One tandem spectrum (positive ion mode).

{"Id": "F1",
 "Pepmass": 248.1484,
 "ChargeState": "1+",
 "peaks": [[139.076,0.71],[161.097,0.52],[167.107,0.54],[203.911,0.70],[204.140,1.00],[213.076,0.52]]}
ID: Tentative composition C11H22NO5+. Retention time: 5.2 min. Collision energy 30.

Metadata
Organism or sample type: Homo sapiens
Acquired on: Agilent 6545 QTOF
Extract: 80% methanol
Strain: MDA-MB-231
Genotype: KDM2B knockdown (shKDM2B)
Material: breast cancer cells
Sample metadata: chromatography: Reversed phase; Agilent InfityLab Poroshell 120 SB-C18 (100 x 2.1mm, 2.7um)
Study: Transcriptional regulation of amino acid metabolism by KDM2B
